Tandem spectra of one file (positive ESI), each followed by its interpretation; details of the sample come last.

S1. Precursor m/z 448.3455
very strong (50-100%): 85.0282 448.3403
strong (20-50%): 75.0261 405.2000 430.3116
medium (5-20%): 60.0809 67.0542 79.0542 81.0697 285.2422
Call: Fragments with one fitting formula: 85.0282 C4H5O2+, 81.0697 C6H9+, 79.0542 C6H7+, 67.0542 C5H7+, 60.0809 C3H10N+. Often a marker: 85.0282 (the acylcarnitine marker); isomers are possible. Eluted at 409 s.

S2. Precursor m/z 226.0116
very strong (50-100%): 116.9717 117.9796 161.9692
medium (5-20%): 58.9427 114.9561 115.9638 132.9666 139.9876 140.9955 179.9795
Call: Likely inorganic or metal-containing ion. Eluted at 418 s.

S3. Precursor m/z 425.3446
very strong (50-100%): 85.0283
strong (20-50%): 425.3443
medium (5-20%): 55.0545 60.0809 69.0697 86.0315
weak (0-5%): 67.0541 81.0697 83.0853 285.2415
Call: Ion C25H46NO4+, likely [M+NH4]+ of C25H42O4; structure open. The selected precursor is its M+1 isotope peak. Eluted at 410 s.

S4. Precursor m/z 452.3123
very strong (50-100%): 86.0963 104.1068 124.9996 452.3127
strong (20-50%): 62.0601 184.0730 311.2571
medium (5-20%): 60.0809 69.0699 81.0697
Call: Ion C22H47NO6P+, likely [M+H]+ of C22H46NO6P; structure open. Eluted at 421 s.
Fragment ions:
  60.0809 C3H10N+
  62.0601 C2H8NO+
  69.0699 C5H9+
  81.0697 C6H9+
  86.0963 C5H12N+
  104.1068 C5H14NO+
  124.9996 C2H6O4P+
  184.0730 C5H15NO4P+
  311.2571 C19H35O3+ (loss of C3H12NO3P)
  452.3127 C22H47NO6P+ precursor

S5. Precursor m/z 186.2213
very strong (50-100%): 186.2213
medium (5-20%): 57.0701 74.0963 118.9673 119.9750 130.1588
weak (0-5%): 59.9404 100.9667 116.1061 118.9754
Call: Composition C12H28N+; not identified further. Eluted at 416 s.

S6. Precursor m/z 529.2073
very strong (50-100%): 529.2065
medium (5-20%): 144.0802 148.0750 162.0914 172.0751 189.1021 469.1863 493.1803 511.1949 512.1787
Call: Ion C29H29N4O6+, likely [M+H]+ of C29H28N4O6; structure open. Eluted at 420 s.
Chance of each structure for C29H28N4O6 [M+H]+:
  O=C(O)CCc1cc2[nH]c1C=c1[nH]c(cc1CCC(=O)O)=Cc1ccc([nH]1)C=c1cc(CCC(=O)O)c([nH]1)=C2: 0.11
  something else: 0.89
Fragment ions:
  144.0802 C10H10N+
  148.0750 C9H10NO+
  162.0914 C10H12NO+
  172.0751 C11H10NO+
  189.1021 C11H13N2O+
  469.1863 C27H25N4O4+ (loss of C2H4O2)
  511.1949 C29H27N4O5+ (loss of H2O)
  512.1787 C29H26N3O6+ (loss of NH3)
  529.2065 C29H29N4O6+ precursor

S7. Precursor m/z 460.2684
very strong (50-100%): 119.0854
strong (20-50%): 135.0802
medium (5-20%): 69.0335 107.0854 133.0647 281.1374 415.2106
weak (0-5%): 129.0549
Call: Best ion formula, uncertain: C26H38NO6+. This scan alone may not settle the call. Eluted at 408 s.
Fragment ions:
  69.0335 C4H5O+
  107.0854 C8H11+
  119.0854 C9H11+
  133.0647 C9H9O+
  135.0802 C9H11O+
  281.1374 C15H21O5+ (loss of C11H17NO)
  415.2106 C24H31O6+ (loss of C2H7N)

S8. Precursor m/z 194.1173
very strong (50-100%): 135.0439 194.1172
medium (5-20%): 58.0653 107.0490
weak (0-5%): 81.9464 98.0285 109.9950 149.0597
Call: [M]+ of C11H16NO2; best candidate, uncertain: (4-carboxyphenyl)methyl-trimethylazanium, C[N+](C)(C)Cc1ccc(C(=O)O)cc1. Eluted at 419 s.
Chance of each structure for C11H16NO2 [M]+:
  (4-carboxyphenyl)methyl-trimethylazanium, C[N+](C)(C)Cc1ccc(C(=O)O)cc1: 0.57
  (3-carboxyphenyl)methyl-trimethylazanium, C[N+](C)(C)Cc1cccc(C(=O)O)c1: 0.06
  something else: 0.37
Fragment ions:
  58.0653 C3H8N+ (loss of C8H8O2)
  107.0490 C7H7O+ (loss of C4H9NO)
  135.0439 C8H7O2+ (loss of C3H9N)
  149.0597 C9H9O2+ (loss of C2H7N)
  194.1172 C11H16NO2+ precursor

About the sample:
Organism or sample type: Mus musculus
MS platform: Q Exactive
Study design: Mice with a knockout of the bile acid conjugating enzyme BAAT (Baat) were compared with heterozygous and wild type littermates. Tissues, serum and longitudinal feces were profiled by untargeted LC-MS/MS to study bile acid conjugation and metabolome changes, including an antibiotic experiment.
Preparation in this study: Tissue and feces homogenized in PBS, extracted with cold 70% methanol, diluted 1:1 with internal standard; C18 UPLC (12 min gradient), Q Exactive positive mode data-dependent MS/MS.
Extract: 70% methanol
Material: feces
Genotype: Baat knockout
Study: BAAT knockout mouse metabolome
Tags: Mouse, bile acid, BAAT
